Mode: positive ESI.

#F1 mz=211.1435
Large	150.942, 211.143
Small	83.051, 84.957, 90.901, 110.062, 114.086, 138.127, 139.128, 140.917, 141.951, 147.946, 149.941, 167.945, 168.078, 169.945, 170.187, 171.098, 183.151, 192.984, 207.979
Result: Ion formula C11H19N2O2+; adduct and structure open. A better scan would help confirm this. It comes off at 761 s.

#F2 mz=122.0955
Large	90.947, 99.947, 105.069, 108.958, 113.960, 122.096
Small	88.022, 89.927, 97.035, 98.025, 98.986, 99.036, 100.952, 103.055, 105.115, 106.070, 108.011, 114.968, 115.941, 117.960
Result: Ion formula C8H12N+; adduct and structure open. A better scan would help confirm this. Confidence 0.96. It comes off at 762 s.
Peak assignments: 105.069 = C8H9+ loss of NH3; 122.096 = C8H12N+ (precursor)

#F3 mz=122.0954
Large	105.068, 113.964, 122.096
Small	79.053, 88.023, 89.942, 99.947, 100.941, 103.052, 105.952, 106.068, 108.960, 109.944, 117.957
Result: Ion formula C8H12N+; adduct and structure open. A better scan would help confirm this. It comes off at 764 s.

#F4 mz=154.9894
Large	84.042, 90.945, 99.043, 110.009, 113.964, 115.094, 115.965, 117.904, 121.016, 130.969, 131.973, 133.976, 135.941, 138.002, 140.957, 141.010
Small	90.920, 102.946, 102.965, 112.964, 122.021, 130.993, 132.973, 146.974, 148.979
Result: Reads as inorganic or metal-containing ion. A better scan would help confirm this. Confidence 0.78. It comes off at 764 s.

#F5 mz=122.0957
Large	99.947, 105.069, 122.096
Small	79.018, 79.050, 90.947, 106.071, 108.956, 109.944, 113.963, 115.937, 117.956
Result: Ion formula C8H12N+; adduct and structure open. Class: Benzene and substituted derivatives. A better scan would help confirm this. Confidence 0.96. It comes off at 764 s.
Peak assignments: 105.069 = C8H9+ loss of NH3; 122.096 = C8H12N+ (precursor)

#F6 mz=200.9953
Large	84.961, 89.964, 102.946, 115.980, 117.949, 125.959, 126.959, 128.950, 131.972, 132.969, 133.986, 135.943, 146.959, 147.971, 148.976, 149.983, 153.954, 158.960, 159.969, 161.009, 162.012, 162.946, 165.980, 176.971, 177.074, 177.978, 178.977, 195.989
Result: Reads as inorganic or metal-containing ion. Confidence 0.80. It comes off at 765 s.

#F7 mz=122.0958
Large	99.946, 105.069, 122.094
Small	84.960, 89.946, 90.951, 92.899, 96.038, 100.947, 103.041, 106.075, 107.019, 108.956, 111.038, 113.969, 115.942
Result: Ion formula C8H12N+; adduct and structure open. A better scan would help confirm this. Confidence 0.96. It comes off at 766 s.
Peak assignments: 105.069 = C8H9+ loss of NH3

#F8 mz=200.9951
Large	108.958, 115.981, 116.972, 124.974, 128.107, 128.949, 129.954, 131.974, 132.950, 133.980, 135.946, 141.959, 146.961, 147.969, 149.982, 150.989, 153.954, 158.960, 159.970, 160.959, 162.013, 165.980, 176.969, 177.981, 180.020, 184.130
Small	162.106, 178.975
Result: Reads as inorganic or metal-containing ion. Confidence 0.80. It comes off at 766 s.

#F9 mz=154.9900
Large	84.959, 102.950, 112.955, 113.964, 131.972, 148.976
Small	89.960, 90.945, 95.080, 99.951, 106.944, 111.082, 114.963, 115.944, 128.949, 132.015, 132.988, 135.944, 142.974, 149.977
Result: Reads as inorganic or metal-containing ion. A better scan would help confirm this. Confidence 0.78. It comes off at 768 s.

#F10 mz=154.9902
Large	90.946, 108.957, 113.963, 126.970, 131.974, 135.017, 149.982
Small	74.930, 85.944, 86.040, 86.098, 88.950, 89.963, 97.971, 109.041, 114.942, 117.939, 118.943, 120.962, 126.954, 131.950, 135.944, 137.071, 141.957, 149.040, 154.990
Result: Reads as inorganic or metal-containing ion. Confidence 0.80. It comes off at 769 s.

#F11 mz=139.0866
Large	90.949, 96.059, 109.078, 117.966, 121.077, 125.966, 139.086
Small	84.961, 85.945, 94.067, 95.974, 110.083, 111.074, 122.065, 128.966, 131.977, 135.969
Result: Ion formula probably C7H11N2O+. It comes off at 770 s.

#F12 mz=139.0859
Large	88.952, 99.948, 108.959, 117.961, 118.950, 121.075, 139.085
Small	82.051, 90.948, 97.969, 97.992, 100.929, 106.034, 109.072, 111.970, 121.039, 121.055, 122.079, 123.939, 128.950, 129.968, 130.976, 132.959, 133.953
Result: Ion formula probably C7H11N2O+. A better scan would help confirm this. It comes off at 771 s.

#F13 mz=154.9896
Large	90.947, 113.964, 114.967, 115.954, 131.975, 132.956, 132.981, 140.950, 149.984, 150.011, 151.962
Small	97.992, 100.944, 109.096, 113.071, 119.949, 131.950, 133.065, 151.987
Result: Reads as inorganic or metal-containing ion. A better scan would help confirm this. Confidence 0.78. It comes off at 771 s.

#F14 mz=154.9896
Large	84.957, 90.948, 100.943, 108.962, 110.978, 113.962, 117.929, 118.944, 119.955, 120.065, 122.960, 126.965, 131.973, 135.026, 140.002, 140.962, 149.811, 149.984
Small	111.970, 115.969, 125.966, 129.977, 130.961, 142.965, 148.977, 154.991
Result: Reads as inorganic or metal-containing ion. Confidence 0.80. It comes off at 772 s.

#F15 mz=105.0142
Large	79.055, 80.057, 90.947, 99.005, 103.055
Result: No annotation. It comes off at 773 s.

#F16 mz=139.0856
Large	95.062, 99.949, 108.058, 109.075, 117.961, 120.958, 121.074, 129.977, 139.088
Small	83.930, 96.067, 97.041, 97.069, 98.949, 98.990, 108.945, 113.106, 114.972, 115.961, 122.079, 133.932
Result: Precursor loses H2O to 121.074, CH2O to 109.075. It comes off at 774 s.

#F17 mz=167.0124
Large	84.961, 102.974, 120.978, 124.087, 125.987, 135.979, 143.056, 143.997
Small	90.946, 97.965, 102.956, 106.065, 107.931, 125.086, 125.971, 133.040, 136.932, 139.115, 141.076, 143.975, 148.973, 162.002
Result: Probably not a sample metabolite as such: calcium adduct ion, CaC5H7N2O2+. Confidence 0.89. It comes off at 775 s.

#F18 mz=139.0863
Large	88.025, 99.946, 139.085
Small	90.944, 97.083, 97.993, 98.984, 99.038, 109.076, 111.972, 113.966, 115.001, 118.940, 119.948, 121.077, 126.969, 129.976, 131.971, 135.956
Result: Ion formula probably C7H11N2O+. A better scan would help confirm this. It comes off at 776 s.

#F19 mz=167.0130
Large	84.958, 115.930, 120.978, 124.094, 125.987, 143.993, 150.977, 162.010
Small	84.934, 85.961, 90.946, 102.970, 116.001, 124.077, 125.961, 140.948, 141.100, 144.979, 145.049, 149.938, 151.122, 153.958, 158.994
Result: Probably not a sample metabolite as such: calcium adduct ion, CaC5H7N2O2+. A better scan would help confirm this. Confidence 0.87. It comes off at 776 s.

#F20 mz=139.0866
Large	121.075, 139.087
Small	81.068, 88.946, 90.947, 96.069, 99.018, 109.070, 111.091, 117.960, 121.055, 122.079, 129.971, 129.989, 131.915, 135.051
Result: Likely formula C7H10N2O ([M+H]+, ion C7H11N2O+). It comes off at 777 s.

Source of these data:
Study organism: Escherichia coli
MS platform: maXis 4G
Material: culture supernatant
Medium: tryptic soy broth
Extract: solid-phase extraction, methanol eluate
Project: AMG Bloom Attack
